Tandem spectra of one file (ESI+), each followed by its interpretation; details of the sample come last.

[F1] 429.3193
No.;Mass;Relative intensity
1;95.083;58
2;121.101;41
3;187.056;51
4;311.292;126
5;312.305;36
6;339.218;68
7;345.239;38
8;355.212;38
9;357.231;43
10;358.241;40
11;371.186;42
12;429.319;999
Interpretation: Ion formula probably C24H45O6+. Retention 7.8 min.

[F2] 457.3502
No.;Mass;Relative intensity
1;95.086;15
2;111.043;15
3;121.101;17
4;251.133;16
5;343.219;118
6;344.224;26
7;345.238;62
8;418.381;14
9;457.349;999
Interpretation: By mass alone: 121.101 C9H13+, 95.086 C7H11+. Formula: undetermined. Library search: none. Retention 8.6 min.

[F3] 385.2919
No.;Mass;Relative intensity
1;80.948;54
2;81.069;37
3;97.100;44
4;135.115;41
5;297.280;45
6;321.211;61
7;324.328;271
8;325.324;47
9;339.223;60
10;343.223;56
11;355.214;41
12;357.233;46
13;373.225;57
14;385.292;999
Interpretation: By mass alone: 97.100 C7H13+, 81.069 C6H9+. Formula: undetermined. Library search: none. Retention 7.8 min.

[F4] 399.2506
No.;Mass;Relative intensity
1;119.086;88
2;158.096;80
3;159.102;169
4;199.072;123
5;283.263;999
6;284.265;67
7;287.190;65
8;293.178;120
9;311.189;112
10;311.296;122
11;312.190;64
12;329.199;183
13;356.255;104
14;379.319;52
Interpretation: Ion formula probably C18H40O7P+. Some main peaks are unassigned, so the spectrum may be mixed. Retention 7.4 min.

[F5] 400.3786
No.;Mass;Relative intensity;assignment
1;105.070;26;
2;283.264;29;
3;311.294;999;C20H39O2+ (C4H11NO lost)
4;312.298;131;
5;400.374;91;C24H50NO3+ precursor
Interpretation: Ion formula probably C24H50NO3+. Estimated probability 0.86. Retention 8.3 min.
Possible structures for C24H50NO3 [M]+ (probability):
  2-hydroxyethyl-dimethyl-(2-octadecanoyloxyethyl)azanium, CCCCCCCCCCCCCCCCCC(=O)OCC[N+](C)(C)CCO 0.45
  not listed 0.55

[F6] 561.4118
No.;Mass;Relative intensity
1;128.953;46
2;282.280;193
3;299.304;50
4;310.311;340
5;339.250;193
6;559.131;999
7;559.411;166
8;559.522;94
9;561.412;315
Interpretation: Ion formula probably C34H57O6+. A better scan would help confirm this. Retention 9.0 min.

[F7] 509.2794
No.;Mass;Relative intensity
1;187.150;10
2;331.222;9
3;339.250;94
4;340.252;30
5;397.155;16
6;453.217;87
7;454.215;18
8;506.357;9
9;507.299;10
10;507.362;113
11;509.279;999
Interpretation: Ion formula probably C29H43NaO4P+. This ion alone may not settle the call. Retention 8.2 min.

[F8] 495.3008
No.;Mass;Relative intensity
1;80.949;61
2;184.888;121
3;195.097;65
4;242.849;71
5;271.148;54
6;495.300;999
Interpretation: Ion formula probably C33H39N2O2+. A better scan would help confirm this. Retention 9.8 min.

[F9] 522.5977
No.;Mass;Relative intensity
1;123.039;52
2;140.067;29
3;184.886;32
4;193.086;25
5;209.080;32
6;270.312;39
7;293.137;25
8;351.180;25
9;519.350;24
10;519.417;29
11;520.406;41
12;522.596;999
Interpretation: Ion formula probably C36H76N+. A better scan would help confirm this. Retention 9.5 min.

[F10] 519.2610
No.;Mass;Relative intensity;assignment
1;245.036;39;
2;251.048;53;
3;307.110;76;C23H15O+
4;363.176;84;
5;517.348;67;
6;519.262;999;C32H36N2NaO3+ precursor
Interpretation: Ion formula probably C32H36N2NaO3+. This ion alone may not settle the call. Estimated probability 0.68. Retention 8.5 min.

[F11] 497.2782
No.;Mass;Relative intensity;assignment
1;441.217;272;C28H29N2O3+ (C4H8 lost)
2;442.218;165;
3;497.281;999;C32H37N2O3+ precursor
Interpretation: Ion formula probably C32H37N2O3+. A better scan would help confirm this. Estimated probability 0.70. Retention 8.5 min.

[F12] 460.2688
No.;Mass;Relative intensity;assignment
1;107.083;128;
2;111.043;70;C6H7O2+
3;119.085;999;C9H11+
4;120.086;180;
5;135.080;434;C9H11O+
6;136.083;53;
7;141.069;53;C11H9+
8;149.058;137;C9H9O2+
9;157.100;52;C12H13+
10;165.087;69;
11;173.095;147;C12H13O+
12;174.100;54;
13;191.105;407;C12H15O2+
14;192.108;78;
15;205.124;164;
16;217.120;148;C14H17O2+
17;245.156;82;
18;251.181;225;
19;252.185;61;
20;269.189;392;C19H25O+
21;287.198;588;C19H27O2+
22;288.209;82;
Interpretation: Ion formula probably C26H38NO6+. Estimated probability 0.67. Retention 6.3 min.

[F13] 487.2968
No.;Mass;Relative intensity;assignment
1;80.946;53;
2;231.212;43;
3;263.048;320;
4;281.249;38;
5;319.109;639;C17H20O4P+
6;320.109;80;
7;337.128;40;
8;373.279;38;
9;375.171;999;C21H28O4P+
10;376.174;219;
11;377.179;63;
12;413.334;42;
13;431.236;79;
14;432.230;49;
15;451.303;49;
16;485.324;107;
Interpretation: [M+H]+ of C29H43O4P; best candidate, uncertain: CC(C)(C)c1cc2c(c(C(C)(C)C)c1)OP(=O)(O)Oc1c(cc(C(C)(C)C)cc1C(C)(C)C)C2. Estimated probability 0.57. Retention 8.3 min.
Possible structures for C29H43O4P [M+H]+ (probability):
  CC(C)(C)c1cc2c(c(C(C)(C)C)c1)OP(=O)(O)Oc1c(cc(C(C)(C)C)cc1C(C)(C)C)C2 0.57
  not listed 0.43

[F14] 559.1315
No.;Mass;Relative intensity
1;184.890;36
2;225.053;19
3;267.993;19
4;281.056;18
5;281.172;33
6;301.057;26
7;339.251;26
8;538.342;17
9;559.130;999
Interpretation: Likely siloxane background ion. A better scan would help confirm this. Estimated probability 0.93. Retention 9.0 min.

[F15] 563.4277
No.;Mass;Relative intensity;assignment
1;184.890;36;
2;242.848;27;
3;247.167;170;
4;248.170;31;
5;267.267;48;C18H35O+
6;281.297;64;
7;282.280;356;
8;283.281;45;
9;299.304;117;
10;309.327;50;
11;310.312;304;
12;311.310;53;
13;327.335;60;
14;339.249;999;
15;340.253;239;
16;399.328;28;
17;560.134;50;
18;560.413;32;
19;561.129;38;
20;561.413;74;
21;563.428;358;C32H60NaO6+ precursor
Interpretation: C32H60NaO6+; most likely C32H60O6 as [M+Na]+. No structure assigned. A better scan would help confirm this. Estimated probability 0.70. Retention 9.1 min.

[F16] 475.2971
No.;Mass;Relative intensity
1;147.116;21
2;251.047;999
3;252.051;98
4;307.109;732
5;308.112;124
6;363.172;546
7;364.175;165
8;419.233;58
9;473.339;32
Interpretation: C28H44O4P+; most likely C28H43O4P as [M+H]+. No structure assigned. Retention 8.4 min.

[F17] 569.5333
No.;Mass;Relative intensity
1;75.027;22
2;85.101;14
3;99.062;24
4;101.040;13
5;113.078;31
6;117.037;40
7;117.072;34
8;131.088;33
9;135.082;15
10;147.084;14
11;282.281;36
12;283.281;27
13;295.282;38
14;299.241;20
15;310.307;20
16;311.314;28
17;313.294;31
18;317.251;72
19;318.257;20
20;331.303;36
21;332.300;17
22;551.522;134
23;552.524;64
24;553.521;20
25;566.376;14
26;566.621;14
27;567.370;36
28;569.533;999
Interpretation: Losses from the precursor: H2O to 551.522. By mass alone: 85.101 C6H13+. Formula: undetermined. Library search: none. Retention 8.9 min.

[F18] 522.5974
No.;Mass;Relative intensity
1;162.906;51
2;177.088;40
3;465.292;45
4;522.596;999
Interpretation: Ion formula probably C36H76N+. Retention 9.1 min.

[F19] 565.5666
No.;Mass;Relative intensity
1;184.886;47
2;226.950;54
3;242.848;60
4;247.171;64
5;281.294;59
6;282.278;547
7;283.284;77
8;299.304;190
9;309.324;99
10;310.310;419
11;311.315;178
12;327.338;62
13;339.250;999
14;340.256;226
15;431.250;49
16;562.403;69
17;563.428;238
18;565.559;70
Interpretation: Composition C36H73N2O2+; not identified further. Retention 9.2 min.

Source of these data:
Source: Homo sapiens
Acquired on: maXis
Preparation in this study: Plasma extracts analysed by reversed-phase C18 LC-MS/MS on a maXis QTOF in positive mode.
Material: blood plasma
Method: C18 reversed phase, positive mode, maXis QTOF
Dataset: ONR - Human-Plasma - QTOF
